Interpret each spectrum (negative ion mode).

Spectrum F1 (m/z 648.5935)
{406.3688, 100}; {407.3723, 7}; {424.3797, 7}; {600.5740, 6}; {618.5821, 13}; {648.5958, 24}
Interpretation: Likely formula C41H79NO4 ([M-H]-, ion C41H78NO4-). Elutes at 1131 s. Collision energy 30.
Peak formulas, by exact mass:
  648.5958 = C41H78NO4- precursor
  618.5821 = C40H76NO3- loss of CH2O
  600.5740 = C40H74NO2- loss of CH4O2
  424.3797 = C26H50NO3-
  406.3688 = C26H48NO2-

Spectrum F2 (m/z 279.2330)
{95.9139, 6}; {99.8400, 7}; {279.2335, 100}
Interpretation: Best ion formula, uncertain: C18H31O2-. This ion alone may not settle the call. Elutes at 1131 s. Collision energy 30.

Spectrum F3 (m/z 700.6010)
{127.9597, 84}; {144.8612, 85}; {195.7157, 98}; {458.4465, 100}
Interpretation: The ion is C42H83ClNO4-. This ion alone may not settle the call. Much of the strong signal is not assigned to this ion. Elutes at 1131 s. Collision energy 30.

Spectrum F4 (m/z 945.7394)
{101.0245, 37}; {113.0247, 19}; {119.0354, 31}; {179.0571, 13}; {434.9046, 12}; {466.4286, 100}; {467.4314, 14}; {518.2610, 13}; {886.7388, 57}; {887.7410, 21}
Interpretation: No annotation. Elutes at 1131 s. Collision energy 30.

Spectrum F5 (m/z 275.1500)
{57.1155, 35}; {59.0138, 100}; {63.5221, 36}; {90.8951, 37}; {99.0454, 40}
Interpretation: The ion is C13H23O6-. Elutes at 1132 s. Collision energy 30.
Peak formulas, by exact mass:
  99.0454 = C5H7O2- loss of C8H16O4
  59.0138 = C2H3O2-

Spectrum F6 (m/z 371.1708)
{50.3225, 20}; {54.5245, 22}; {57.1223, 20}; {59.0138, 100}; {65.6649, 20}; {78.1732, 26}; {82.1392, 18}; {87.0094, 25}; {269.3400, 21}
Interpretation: The ion is C18H27O8-. The spectrum may be mixed. Elutes at 1132 s. Collision energy 30.

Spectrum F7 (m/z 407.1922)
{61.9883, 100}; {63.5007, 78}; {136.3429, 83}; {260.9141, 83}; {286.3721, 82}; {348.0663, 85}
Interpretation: Best ion formula, uncertain: C18H31O10-. This scan alone may not settle the call. Much of the strong signal is not assigned to this ion. Elutes at 1132 s. Collision energy 30.

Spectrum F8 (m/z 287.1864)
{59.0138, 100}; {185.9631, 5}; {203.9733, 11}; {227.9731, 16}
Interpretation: Best ion formula, uncertain: C15H27O5-. This ion alone may not settle the call. The spectrum may be mixed. Elutes at 1132 s. Collision energy 30.
Peak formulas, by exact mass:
  59.0138 = C2H3O2-

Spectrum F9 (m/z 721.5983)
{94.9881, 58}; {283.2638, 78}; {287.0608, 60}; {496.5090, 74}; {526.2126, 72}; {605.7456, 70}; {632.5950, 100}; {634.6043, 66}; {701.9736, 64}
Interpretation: Best ion formula, uncertain: C44H81O7-. This scan alone may not settle the call. Much of the strong signal is not assigned to this ion. Elutes at 1133 s. Collision energy 30.

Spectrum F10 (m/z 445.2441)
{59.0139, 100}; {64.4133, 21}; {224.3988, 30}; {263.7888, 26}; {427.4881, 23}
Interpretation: Best ion formula, uncertain: C22H37O9-. This scan alone may not settle the call. The spectrum may be mixed. Elutes at 1133 s. Collision energy 30.
Peak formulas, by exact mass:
  59.0139 = C2H3O2-

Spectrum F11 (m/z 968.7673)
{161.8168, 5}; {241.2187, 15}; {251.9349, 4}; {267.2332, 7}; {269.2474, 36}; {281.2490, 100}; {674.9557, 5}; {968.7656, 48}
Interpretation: Likely formula C56H108NO9P ([M-H]-, ion C56H107NO9P-). Elutes at 1133 s. Collision energy 30.
Peak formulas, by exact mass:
  968.7656 = C56H107NO9P- precursor
  281.2490 = C18H33O2-
  267.2332 = C17H31O2-
Candidates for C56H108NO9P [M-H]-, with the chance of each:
  9% CCCCCCC=CCCCCCCCCCC(=O)OCC(COP(=O)(O)OCCNC(=O)CCCCCCCCCCCCCCC)OC(=O)CCCCCCCCCCCCCCCC
  7% CCCCCCCCC=CCCCCCCCC(=O)OC(COC(=O)CCCCCCCCCCCCCCCC)COP(=O)(O)OCCNC(=O)CCCCCCCCCCCCCCC
  84% not listed

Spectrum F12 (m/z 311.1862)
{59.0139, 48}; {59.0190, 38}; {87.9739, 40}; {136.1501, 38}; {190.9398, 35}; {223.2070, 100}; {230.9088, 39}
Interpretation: Best ion formula, uncertain: C17H27O5-. The spectrum may be mixed. Elutes at 1133 s. Collision energy 30.

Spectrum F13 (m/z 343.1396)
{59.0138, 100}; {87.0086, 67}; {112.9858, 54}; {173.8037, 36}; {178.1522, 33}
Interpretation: Best ion formula, uncertain: C16H23O8-. This scan alone may not settle the call. The spectrum may be mixed. Elutes at 1133 s. Collision energy 30.
Peak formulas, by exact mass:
  87.0086 = C3H3O3-
  59.0138 = C2H3O2-

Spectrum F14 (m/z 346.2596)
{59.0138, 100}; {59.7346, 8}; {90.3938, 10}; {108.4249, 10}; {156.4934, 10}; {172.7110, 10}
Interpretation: The ion is C18H36NO5-. This scan alone may not settle the call. Elutes at 1133 s. Collision energy 30.
Peak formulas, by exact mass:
  59.0138 = C2H3O2-

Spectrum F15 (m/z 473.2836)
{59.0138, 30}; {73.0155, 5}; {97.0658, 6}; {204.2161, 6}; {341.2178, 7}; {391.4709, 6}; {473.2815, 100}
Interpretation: No confident match or formula. The spectrum may be mixed. Elutes at 1133 s. Collision energy 30.

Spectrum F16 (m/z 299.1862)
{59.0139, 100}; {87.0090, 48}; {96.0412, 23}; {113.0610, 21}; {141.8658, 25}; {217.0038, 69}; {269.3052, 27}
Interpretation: No confident match or formula. The spectrum may be mixed. Elutes at 1133 s. Collision energy 30.

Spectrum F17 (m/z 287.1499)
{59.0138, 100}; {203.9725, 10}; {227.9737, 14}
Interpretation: Best ion formula, uncertain: C14H23O6-. The spectrum may be mixed. Elutes at 1133 s. Collision energy 30.
Peak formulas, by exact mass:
  59.0138 = C2H3O2-

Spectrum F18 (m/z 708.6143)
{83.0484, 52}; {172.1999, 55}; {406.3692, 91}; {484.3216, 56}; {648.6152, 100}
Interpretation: Best ion formula, uncertain: C43H82NO6-. This ion alone may not settle the call. Elutes at 1133 s. Collision energy 30.

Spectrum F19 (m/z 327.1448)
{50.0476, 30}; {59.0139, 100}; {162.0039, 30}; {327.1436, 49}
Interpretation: Best ion formula, uncertain: C16H23O7-. This scan alone may not settle the call. The spectrum may be mixed. Elutes at 1133 s. Collision energy 30.
Peak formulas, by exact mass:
  327.1436 = C16H23O7- precursor
  59.0139 = C2H3O2-

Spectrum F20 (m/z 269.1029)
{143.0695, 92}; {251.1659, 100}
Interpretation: Best ion formula, uncertain: C13H17O6-. This ion alone may not settle the call. The spectrum may be mixed. Elutes at 1133 s. Collision energy 30.

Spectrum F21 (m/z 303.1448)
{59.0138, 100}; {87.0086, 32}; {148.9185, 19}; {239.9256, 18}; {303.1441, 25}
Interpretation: Best ion formula, uncertain: C14H23O7-. The spectrum may be mixed. Elutes at 1134 s. Collision energy 30.
Peak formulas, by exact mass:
  303.1441 = C14H23O7- precursor
  87.0086 = C3H3O3-
  59.0138 = C2H3O2-

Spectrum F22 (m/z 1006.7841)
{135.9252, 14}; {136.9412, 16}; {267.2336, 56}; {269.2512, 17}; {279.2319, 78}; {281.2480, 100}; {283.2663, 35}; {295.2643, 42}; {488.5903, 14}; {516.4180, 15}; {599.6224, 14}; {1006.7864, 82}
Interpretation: Best ion formula, uncertain: C59H109NO9P-. Elutes at 1134 s. Collision energy 30.
Peak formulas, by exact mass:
  1006.7864 = C59H109NO9P- precursor
  516.4180 = C29H59NO4P-
  295.2643 = C19H35O2-
  281.2480 = C18H33O2-
  267.2336 = C17H31O2-

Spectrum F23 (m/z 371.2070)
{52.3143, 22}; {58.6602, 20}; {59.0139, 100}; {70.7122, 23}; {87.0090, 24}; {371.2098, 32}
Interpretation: Best ion formula, uncertain: C19H31O7-. The spectrum may be mixed. Elutes at 1134 s. Collision energy 30.
Peak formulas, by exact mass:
  371.2098 = C19H31O7- precursor
  87.0090 = C3H3O3-
  59.0139 = C2H3O2-

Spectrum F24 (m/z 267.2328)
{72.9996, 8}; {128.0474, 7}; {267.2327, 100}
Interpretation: The ion is C17H31O2-. This scan alone may not settle the call. Elutes at 1134 s. Collision energy 30.

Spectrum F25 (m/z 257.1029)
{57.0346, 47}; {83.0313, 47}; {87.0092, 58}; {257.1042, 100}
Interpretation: Best ion formula, uncertain: C12H17O6-. The spectrum may be mixed. Elutes at 1134 s. Collision energy 30.
Peak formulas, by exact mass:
  257.1042 = C12H17O6- precursor
  87.0092 = C3H3O3- loss of C9H14O3
  57.0346 = C3H5O-

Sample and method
Source: Caenorhabditis elegans
MS platform: Thermo Orbitrap ID-X Tribrid
Study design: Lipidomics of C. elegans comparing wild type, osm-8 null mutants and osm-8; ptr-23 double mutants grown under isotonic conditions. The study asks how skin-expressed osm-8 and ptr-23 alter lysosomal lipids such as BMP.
Genotype: wild type
Time: day 1 adult
Material: whole worms (day 1 adults)
Method: negative mode lipidomics, C18
Medium: NGM plates with OP50, 51 mM NaCl
Data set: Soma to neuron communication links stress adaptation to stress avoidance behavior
